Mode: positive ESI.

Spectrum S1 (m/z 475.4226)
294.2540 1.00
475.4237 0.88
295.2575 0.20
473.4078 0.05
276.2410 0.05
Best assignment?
[M+Na]+ of C28H56N2O2; a weak lead is N-[4-(dodecanoylamino)butyl]dodecanamide, CCCCCCCCCCCC(=O)NCCCCNC(=O)CCCCCCCCCCC or something close to it. Another ion of the same compound would help confirm this. Confidence 0.66. Elutes at 5.2 min.

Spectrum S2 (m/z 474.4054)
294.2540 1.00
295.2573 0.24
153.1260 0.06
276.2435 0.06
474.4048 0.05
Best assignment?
Formula candidates: C29H52N3O2+ 0.22. Elutes at 5.3 min.

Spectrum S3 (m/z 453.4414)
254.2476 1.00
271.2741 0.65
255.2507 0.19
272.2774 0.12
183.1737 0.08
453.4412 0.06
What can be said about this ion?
Main product ions: 271.2741 C16H35N2O+, 254.2476 C16H32NO+, 183.1737 C12H23O+. [M+H]+ of C28H56N2O2; probably N-[4-(dodecanoylamino)butyl]dodecanamide, CCCCCCCCCCCC(=O)NCCCCNC(=O)CCCCCCCCCCC or a near isomer. Likely class: Fatty Acyls. Confidence 0.72. Elutes at 5.3 min.
Structure candidates for C28H56N2O2 [M+H]+, most likely first: 0.72 N-[4-(dodecanoylamino)butyl]dodecanamide, CCCCCCCCCCCC(=O)NCCCCNC(=O)CCCCCCCCCCC; 0.28 none of these

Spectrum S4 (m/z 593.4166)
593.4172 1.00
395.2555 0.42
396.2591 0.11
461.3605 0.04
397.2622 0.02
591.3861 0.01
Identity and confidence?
Ion formula probably C36H58NaO5+. Another ion of the same compound would help confirm this. Confidence 0.79. Elutes at 5.6 min.

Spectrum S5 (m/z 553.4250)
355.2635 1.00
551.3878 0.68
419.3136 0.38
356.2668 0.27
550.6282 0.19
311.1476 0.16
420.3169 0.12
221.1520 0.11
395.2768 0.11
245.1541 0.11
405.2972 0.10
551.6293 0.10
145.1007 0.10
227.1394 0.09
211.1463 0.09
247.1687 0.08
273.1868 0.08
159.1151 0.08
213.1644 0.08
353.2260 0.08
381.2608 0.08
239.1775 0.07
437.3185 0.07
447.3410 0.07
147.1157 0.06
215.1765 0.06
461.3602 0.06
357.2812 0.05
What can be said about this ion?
Main product ions: 437.3185 C33H41+, 419.3136 C26H43O4+, 405.2972 C25H41O4+, 247.1687 C16H23O2+, 221.1520 C14H21O2+, 145.1007 C11H13+. Ion formula C36H57O4+; adduct and structure open. Elutes at 5.6 min.

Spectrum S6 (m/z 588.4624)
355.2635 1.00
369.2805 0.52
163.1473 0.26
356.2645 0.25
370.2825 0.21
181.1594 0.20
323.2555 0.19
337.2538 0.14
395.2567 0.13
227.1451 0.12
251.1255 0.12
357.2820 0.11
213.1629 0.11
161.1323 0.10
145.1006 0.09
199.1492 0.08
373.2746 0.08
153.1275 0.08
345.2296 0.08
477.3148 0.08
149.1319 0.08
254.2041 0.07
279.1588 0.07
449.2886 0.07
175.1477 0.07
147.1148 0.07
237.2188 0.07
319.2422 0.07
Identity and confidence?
Ion formula probably C36H62NO5+. Elutes at 5.6 min.

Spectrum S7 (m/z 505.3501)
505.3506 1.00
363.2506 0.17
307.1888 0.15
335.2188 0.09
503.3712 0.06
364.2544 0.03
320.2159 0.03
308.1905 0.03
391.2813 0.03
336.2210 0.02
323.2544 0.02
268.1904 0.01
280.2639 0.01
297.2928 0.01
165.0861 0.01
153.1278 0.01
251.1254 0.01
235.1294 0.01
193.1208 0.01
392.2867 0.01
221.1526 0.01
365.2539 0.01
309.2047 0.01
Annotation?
Ion formula probably C28H50NaO6+. Another ion of the same compound would help confirm this. Confidence 0.80. Elutes at 5.6 min.

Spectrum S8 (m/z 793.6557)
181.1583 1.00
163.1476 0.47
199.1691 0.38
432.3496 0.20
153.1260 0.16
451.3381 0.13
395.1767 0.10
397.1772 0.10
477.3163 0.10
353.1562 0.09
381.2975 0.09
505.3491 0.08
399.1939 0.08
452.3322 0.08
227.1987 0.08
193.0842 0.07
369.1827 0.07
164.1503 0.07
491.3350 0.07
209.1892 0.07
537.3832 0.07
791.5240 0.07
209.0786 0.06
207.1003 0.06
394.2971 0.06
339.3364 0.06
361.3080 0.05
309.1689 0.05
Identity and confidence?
Peaks explained: 199.1691 C12H23O2+, 181.1583 C12H21O+, 163.1476 C12H19+, 153.1260 C10H17O+. Ion formula probably C48H89O8+. Confidence 0.55. Elutes at 5.6 min.

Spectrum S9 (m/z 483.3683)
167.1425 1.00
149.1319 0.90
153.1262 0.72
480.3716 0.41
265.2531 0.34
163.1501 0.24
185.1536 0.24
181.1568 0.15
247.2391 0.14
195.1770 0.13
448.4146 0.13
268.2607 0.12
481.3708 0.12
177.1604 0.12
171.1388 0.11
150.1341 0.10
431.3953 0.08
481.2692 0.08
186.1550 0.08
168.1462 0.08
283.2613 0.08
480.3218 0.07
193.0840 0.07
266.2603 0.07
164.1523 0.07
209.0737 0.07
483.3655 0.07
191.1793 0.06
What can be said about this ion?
Ion C28H51O6+, likely [M+H]+ of C28H50O6; structure open. Confidence 0.70. Elutes at 5.6 min.

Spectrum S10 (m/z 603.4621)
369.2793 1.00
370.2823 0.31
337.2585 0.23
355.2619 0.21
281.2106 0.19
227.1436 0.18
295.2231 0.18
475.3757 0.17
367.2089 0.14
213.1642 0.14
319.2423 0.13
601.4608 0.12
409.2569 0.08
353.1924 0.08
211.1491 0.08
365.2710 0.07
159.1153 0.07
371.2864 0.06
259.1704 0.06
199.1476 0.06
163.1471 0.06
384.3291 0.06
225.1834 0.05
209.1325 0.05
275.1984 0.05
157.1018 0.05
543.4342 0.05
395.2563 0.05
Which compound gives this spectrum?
Ion formula C37H63O6+; adduct and structure open. Elutes at 5.7 min.

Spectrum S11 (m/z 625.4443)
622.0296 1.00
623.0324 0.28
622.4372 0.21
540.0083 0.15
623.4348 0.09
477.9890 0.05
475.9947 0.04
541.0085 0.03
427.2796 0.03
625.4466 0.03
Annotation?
Ion formula C37H62NaO6+; adduct and structure open. Another ion of the same compound would help confirm this. Much of the strong signal is not assigned to this ion. Elutes at 5.7 min.

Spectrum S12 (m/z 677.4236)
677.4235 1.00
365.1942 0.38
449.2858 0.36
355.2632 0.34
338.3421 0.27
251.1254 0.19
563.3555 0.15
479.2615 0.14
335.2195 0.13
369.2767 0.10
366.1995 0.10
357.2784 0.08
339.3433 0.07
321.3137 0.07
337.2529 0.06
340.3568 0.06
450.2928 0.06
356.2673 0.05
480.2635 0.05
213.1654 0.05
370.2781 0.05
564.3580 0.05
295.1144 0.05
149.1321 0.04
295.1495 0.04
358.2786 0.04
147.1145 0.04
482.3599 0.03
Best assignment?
Low-mass fragments fit 149.1321 C11H17+. Elutes at 5.7 min.

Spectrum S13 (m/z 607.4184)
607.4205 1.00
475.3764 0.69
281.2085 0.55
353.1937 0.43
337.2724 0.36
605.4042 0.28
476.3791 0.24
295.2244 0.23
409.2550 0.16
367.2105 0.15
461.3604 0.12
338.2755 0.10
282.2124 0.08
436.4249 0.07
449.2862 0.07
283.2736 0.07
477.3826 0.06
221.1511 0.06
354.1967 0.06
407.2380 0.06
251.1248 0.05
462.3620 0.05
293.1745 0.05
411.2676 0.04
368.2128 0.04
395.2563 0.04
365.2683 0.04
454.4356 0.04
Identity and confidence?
Precursor loses C6H10O4 to 461.3604. Elutes at 5.8 min.

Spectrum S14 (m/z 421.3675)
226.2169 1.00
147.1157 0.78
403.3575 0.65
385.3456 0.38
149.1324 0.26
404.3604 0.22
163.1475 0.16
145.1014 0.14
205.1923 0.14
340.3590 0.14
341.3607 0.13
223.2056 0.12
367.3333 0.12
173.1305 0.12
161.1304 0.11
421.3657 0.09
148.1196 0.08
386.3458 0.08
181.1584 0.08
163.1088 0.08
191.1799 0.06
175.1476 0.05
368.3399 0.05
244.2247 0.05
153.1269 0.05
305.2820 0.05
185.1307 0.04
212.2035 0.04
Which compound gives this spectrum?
Ion formula C27H49O3+; adduct and structure open. Elutes at 5.8 min.

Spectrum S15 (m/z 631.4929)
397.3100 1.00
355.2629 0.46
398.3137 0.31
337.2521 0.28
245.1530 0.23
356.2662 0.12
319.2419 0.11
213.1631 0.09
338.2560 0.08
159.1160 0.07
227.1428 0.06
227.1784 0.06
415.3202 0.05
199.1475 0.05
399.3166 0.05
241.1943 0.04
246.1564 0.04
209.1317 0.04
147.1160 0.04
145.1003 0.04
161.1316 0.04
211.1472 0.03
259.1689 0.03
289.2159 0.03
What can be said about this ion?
[M+H]+ of C39H66O6; probably CCCCC=CCCCCCCCCC(=O)OC1CCC2(C)C(C1)CC(O)C1C2CC(O)C2(C)C(C(C)CCC(=O)O)CCC12 or a near isomer. Likely class: Steroids and steroid derivatives. Confidence 0.75. Elutes at 5.9 min.

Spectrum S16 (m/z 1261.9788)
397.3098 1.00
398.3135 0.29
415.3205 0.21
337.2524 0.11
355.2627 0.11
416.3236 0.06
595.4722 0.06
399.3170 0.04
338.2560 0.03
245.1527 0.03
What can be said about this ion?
[2M+H]+ of C39H66O6; a weak lead is CCCCC=CCCCCCCCCC(=O)OC1CCC2(C)C(C1)CC(O)C1C2CC(O)C2(C)C(C(C)CCC(=O)O)CCC12 or something close to it. Likely class: Steroids and steroid derivatives. Another ion of the same compound would help confirm this. Confidence 0.70. Elutes at 5.9 min.

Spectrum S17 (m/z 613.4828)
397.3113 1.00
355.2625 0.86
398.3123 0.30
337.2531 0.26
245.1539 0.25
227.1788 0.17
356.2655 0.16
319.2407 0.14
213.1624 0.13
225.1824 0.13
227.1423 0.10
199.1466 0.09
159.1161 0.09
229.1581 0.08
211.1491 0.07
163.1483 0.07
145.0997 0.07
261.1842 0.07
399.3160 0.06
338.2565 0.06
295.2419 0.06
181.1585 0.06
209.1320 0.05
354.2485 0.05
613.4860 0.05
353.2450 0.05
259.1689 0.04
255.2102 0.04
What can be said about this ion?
Main product ions: 355.2625 C24H35O2+, 227.1788 C17H23+. Ion formula probably C39H65O5+. Elutes at 5.9 min.

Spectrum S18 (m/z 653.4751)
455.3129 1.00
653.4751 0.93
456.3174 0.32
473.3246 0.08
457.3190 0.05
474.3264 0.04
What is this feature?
[M+Na]+ of C39H66O6; probably CCCCC=CCCCCCCCCC(=O)OC1CCC2(C)C(C1)CC(O)C1C2CC(O)C2(C)C(C(C)CCC(=O)O)CCC12 or a near isomer. Likely class: Steroids and steroid derivatives. Another ion of the same compound would help confirm this. Confidence 0.70. Elutes at 5.9 min.

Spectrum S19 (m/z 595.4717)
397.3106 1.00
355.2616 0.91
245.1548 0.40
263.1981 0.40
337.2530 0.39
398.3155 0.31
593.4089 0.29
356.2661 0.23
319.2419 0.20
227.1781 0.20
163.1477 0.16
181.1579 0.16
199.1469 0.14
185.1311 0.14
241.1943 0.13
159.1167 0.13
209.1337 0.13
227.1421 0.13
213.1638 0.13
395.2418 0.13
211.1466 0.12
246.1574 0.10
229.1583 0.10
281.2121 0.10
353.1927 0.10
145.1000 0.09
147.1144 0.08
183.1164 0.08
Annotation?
Low-mass fragments fit 163.1477 C12H19+, 159.1167 C12H15+, 145.1000 C11H13+. Elutes at 6.0 min.

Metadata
Mass spectrometer: maXis
Study design: Synthetic mixtures of acyl esters were made by esterification with fatty acids of different chain lengths and analysed by LC-MS/MS to create reference MS/MS spectra. These spectra support reverse metabolomics searches of public data. No biological comparison is designed.
Method: LC-MS/MS, maXis Q-ToF, positive mode
Run type: standard
Material: synthetic acyl ester mixture with fatty acid C12:1
Title: Synthetic mixtures of acyl esters
